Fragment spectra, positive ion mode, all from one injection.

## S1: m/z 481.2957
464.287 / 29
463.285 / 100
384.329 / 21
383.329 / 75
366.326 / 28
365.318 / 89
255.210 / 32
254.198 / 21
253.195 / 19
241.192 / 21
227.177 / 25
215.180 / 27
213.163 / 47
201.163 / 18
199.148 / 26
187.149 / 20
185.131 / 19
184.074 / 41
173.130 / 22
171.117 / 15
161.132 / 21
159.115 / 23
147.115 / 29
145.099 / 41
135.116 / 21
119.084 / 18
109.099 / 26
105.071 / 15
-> Mass differences fit H2O to 463.285. Low-mass fragments fit 161.132 C12H17+, 145.099 C11H13+, 135.116 C10H15+, 119.084 C9H11+. Formula: undetermined. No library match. RT 5.5 min.

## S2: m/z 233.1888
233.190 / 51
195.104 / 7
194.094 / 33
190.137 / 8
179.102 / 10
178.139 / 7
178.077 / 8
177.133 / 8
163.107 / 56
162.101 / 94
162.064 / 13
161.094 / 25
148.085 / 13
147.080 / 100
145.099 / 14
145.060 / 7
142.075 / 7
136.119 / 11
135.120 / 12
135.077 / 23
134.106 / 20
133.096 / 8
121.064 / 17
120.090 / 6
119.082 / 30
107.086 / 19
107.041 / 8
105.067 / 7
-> The ion is C16H25O+. Some main peaks are unassigned, so the spectrum may be mixed. RT 7.5 min.

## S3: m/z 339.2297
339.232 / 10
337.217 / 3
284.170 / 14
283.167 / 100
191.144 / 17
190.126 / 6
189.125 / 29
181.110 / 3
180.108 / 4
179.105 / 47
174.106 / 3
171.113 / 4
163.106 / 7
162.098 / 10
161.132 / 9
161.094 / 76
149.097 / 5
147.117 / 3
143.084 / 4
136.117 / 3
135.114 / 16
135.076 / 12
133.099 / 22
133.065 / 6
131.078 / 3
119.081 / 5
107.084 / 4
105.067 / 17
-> Best ion formula, uncertain: C23H31O2+. Estimated probability 0.79. RT 7.3 min.
Assigned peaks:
- 161.094 C11H13O+
- 161.132 C12H17+
- 179.105 C11H15O2+
- 283.167 C19H23O2+ (loss of C4H8)
- 339.232 C23H31O2+ (precursor)

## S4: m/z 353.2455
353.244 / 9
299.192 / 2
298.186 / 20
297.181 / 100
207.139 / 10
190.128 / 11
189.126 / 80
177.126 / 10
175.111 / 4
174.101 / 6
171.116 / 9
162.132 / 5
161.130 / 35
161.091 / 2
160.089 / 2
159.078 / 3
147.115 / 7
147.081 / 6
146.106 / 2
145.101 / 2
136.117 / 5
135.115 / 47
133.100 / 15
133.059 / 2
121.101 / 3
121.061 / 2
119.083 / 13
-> Best ion formula, uncertain: C24H33O2+. Estimated probability 0.84. RT 7.4 min.
Assigned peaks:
- 133.100 C10H13+
- 135.115 C10H15+
- 147.115 C11H15+
- 171.116 C13H15+
- 177.126 C12H17O+
- 189.126 C13H17O+
- 297.181 C20H25O2+ (loss of C4H8)
- 353.244 C24H33O2+ (precursor)
Candidates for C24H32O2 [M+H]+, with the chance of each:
- Quinbolone, CC12C=CC(=O)C=C1CCC1C2CCC2(C)C(OC3=CCCC3)CCC12, p=24%
- something else, p=76%

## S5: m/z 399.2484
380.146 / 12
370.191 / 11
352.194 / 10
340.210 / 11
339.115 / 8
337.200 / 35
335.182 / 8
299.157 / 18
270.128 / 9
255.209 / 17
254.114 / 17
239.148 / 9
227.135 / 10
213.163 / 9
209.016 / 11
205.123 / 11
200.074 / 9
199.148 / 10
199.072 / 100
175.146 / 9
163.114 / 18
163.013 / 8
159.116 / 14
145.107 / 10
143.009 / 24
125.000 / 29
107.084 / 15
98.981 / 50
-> Tentatively Tri(butoxyethyl)phosphate, CCCCOCCOP(=O)(OCCOCCCC)OCCOCCCC (C18H39O7P, [M+H]+). RT 5.4 min.

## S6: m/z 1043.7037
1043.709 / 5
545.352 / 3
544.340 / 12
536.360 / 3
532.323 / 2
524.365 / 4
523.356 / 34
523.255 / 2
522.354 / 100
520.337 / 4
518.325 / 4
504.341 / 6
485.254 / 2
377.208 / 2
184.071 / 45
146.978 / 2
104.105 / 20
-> The ion is C52H105N2O14P2+. Some main peaks are unassigned, so the spectrum may be mixed. RT 6.1 min.

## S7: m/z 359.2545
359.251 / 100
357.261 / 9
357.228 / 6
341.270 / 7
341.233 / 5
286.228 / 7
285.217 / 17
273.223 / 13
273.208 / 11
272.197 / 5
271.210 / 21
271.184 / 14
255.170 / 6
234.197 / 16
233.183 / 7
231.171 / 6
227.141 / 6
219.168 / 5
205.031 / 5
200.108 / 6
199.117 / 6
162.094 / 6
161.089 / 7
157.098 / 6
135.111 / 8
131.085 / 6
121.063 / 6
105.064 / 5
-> Low-mass fragments fit 131.085 C10H11+. Formula: undetermined. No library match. RT 7.1 min.

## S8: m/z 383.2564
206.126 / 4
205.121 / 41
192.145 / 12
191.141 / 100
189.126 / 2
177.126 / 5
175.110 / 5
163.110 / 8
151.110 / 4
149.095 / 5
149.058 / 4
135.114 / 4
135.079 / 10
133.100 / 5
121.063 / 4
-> Ion C25H35O3+, likely [M+H]+ of C25H34O3; structure open. Estimated probability 0.85. RT 6.9 min.
Assigned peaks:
- 133.100 C10H13+
- 135.079 C9H11O+
- 149.058 C9H9O2+
- 149.095 C10H13O+
- 163.110 C11H15O+
- 175.110 C12H15O+
- 177.126 C12H17O+
- 191.141 C13H19O+
- 205.121 C13H17O2+

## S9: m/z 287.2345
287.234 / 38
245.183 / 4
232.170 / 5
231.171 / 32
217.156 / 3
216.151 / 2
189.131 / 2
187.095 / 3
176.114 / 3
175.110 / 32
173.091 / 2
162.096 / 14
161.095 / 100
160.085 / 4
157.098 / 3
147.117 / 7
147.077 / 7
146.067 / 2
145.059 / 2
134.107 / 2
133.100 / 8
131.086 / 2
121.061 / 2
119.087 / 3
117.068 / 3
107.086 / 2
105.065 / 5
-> Best ion formula, uncertain: C20H31O+. Estimated probability 0.55. RT 7.0 min.
Assigned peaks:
- 133.100 C10H13+
- 147.117 C11H15+
- 161.095 C11H13O+
- 175.110 C12H15O+
- 287.234 C20H31O+ (precursor)
Candidates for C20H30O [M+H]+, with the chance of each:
- 7-Hydroxyerogorgiaene, CC(C)=CCCC(C)C1CCC(C)c2cc(O)c(C)cc21, p=4%
- CC(C)=CCCC(C)C1CCC(C)=CCCc2cocc21, p=4%
- Leubethanol, CC(C)=CCCC(C)C1CCC(C)c2c(O)cc(C)cc21, p=4%
- something else, p=88%

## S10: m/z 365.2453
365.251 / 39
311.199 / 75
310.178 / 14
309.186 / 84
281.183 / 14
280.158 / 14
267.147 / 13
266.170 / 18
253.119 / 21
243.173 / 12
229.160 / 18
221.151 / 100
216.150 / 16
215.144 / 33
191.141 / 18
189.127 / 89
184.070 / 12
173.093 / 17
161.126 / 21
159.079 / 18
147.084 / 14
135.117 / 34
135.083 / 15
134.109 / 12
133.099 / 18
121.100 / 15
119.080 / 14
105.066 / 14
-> Best ion formula, uncertain: C25H33O2+. RT 7.4 min.

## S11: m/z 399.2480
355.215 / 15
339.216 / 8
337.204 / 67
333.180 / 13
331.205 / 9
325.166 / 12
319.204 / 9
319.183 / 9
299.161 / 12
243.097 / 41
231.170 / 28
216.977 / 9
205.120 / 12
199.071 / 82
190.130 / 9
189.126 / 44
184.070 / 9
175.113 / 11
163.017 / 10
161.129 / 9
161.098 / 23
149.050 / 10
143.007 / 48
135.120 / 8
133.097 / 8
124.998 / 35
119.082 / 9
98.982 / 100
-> Best ion formula, uncertain: C18H40O7P+. RT 6.0 min.

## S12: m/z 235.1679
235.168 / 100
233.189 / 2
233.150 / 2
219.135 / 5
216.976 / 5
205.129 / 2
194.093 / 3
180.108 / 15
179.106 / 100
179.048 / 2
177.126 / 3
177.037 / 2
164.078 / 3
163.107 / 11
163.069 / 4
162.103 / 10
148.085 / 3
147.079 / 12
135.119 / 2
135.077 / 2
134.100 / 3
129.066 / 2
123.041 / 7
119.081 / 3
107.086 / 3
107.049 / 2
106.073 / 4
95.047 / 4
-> Ion C15H23O2+, likely [M+H]+ of C15H22O2; structure open. Estimated probability 0.82. RT 6.1 min.
Assigned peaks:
- 147.079 C10H11O+ (loss of C5H12O)
- 179.106 C11H15O2+ (loss of C4H8)
- 235.168 C15H23O2+ (precursor)

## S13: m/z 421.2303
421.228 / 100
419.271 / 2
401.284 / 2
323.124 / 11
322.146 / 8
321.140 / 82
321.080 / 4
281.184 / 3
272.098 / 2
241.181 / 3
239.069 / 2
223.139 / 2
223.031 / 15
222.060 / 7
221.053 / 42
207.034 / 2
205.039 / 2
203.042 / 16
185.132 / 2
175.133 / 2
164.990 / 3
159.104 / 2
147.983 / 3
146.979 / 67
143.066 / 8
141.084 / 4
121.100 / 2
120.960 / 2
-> Tentatively Tri(butoxyethyl)phosphate, CCCCOCCOP(=O)(OCCOCCCC)OCCOCCCC (C18H39O7P, [M+Na]+). This scan alone may not settle the call. Estimated probability 0.52. RT 5.3 min.
Assigned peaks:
- 143.066 C5H12NaO3+
- 203.042 C6H13NaO4P+
- 221.053 C6H15NaO5P+
- 321.140 C12H27NaO6P+
- 421.228 C18H39NaO7P+ (precursor)
Candidates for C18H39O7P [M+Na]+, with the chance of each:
- Tri(butoxyethyl)phosphate, CCCCOCCOP(=O)(OCCOCCCC)OCCOCCCC, p=59%
- something else, p=41%

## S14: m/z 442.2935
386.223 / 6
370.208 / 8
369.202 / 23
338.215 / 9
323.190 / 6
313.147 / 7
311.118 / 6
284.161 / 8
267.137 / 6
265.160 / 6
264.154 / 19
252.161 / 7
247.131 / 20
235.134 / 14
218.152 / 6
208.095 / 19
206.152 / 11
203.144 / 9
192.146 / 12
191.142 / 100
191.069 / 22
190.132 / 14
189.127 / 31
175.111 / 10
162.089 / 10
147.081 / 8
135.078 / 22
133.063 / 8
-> Best ion formula, uncertain: C27H40NO4+. Estimated probability 0.86. RT 5.3 min.
Assigned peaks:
- 133.063 C9H9O+
- 175.111 C12H15O+
- 189.127 C13H17O+
- 191.069 C11H11O3+
- 191.142 C13H19O+
- 206.152 C13H20NO+
- 208.095 C11H14NO3+
- 218.152 C14H20NO+
- 235.134 C17H17N+•
- 247.131 C15H19O3+
- 267.137 C18H19O2+
- 284.161 C18H22NO2+
- 369.202 C23H29O4+ (loss of C4H11N)

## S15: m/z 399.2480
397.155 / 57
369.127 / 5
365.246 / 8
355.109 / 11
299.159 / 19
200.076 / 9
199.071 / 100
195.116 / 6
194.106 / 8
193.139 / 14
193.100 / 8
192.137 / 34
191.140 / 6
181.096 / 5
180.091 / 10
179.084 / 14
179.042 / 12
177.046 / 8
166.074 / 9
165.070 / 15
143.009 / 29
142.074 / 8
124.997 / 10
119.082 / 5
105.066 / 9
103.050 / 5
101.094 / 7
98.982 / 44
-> Tentatively Tri(butoxyethyl)phosphate, CCCCOCCOP(=O)(OCCOCCCC)OCCOCCCC (C18H39O7P, [M+H]+). RT 7.2 min.

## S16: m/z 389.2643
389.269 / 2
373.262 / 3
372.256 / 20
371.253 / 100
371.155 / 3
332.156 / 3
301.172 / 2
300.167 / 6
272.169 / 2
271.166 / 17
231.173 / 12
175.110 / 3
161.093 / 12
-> Mass differences fit H2O to 371.253. Ranked ion formulas (unconfirmed): C19H37N2O6+ 0.17. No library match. RT 6.8 min.

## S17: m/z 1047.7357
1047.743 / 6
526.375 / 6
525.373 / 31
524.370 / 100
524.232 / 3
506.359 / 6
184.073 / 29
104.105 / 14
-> The ion is C52H109N2O14P2+. Some main peaks are unassigned, so the spectrum may be mixed. RT 6.5 min.

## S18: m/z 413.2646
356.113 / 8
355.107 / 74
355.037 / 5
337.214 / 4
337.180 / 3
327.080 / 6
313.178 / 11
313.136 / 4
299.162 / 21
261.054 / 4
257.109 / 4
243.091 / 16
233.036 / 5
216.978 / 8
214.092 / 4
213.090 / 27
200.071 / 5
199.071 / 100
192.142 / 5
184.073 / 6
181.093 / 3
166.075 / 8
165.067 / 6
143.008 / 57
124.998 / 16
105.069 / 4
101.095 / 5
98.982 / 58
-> Best ion formula, uncertain: C19H42O7P+. RT 6.5 min.

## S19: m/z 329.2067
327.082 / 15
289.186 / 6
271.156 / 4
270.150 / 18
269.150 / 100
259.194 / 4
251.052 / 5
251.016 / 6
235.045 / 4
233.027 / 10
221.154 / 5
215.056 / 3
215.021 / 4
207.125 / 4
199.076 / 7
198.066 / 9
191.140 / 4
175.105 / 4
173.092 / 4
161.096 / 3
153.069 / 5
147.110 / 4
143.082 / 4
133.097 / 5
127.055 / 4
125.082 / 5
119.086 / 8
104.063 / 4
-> Best ion formula, uncertain: C19H30NaO3+. This ion alone may not settle the call. Estimated probability 0.78. RT 7.3 min.
Assigned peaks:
- 153.069 C12H9+
- 269.150 C16H22NaO2+ (loss of C3H8O)

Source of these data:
Source given for the study: animalia
Instrument: maXis
Preparation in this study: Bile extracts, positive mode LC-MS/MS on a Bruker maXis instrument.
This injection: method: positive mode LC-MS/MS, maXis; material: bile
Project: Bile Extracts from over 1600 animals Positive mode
Tags: Bile Acids, Animals, Bile Salts
MassIVE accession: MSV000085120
